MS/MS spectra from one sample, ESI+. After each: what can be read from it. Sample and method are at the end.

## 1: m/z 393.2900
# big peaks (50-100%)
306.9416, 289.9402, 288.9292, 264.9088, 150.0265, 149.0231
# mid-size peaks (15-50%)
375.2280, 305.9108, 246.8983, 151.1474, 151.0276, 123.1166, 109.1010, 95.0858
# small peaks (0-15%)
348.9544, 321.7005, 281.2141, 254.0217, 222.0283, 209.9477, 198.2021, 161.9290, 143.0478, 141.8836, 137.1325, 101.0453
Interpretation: Low-mass fragments fit 151.1474 C11H19+, 137.1325 C10H17+, 123.1166 C9H15+, 109.1010 C8H13+, 95.0858 C7H11+. Retention 5356 s.

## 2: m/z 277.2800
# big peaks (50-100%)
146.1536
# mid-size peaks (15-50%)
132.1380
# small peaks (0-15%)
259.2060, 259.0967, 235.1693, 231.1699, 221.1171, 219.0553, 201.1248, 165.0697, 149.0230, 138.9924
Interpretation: Unknown. Retention 5384 s.

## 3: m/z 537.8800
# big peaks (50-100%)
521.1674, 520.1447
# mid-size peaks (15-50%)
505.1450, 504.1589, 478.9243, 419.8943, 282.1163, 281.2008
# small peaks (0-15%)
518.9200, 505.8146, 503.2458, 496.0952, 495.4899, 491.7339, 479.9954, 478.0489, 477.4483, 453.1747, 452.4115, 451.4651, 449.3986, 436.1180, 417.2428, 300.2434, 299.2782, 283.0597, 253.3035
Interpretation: Likely inorganic or metal-containing ion. This scan alone may not settle the call. (p = 0.78). Retention 5375 s.

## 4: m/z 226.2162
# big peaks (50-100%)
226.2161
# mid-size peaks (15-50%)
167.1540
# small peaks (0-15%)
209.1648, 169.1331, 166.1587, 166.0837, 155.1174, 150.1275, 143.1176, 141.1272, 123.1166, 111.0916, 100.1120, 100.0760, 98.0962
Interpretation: Ion formula probably C14H28NO+. The call may need more than this one scan. (p = 0.84). Retention 5393 s.
Annotated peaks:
100.1120 C6H14N+
123.1166 C9H15+
141.1272 C9H17O+
166.1587 C11H20N+
226.2161 precursor

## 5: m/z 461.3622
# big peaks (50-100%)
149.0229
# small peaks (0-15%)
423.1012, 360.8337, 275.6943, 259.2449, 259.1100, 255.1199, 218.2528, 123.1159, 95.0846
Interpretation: Ion C29H49O4+, likely [M+H]+ of C29H48O4; structure open. Likely class: Benzene and substituted derivatives. (p = 0.88). Retention 5350 s.
Possible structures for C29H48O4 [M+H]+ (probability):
1-O-decyl 2-O-undecyl benzene-1,2-dicarboxylate, CCCCCCCCCCCOC(=O)c1ccccc1C(=O)OCCCCCCCCCC, p=16%
2-henicosoxycarbonylbenzoic acid, CCCCCCCCCCCCCCCCCCCCCOC(=O)c1ccccc1C(=O)O, p=10%
2-O-heptan-2-yl 1-O-tetradecyl benzene-1,2-dicarboxylate, CCCCCCCCCCCCCCOC(=O)c1ccccc1C(=O)OC(C)CCCCC, p=3%
not listed, p=71%
Annotated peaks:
95.0846 C7H11+
123.1159 C9H15+
149.0229 C8H5O3+

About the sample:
Organism or sample type: Homo sapiens
Instrument: LTQ Orbitrap Velos
Time: 48 h
Method: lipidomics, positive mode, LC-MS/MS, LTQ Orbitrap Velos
Material: primary human airway epithelial cells
Treatment: mock infection
Extract: MPLEx chloroform/methanol, lipid phase
Data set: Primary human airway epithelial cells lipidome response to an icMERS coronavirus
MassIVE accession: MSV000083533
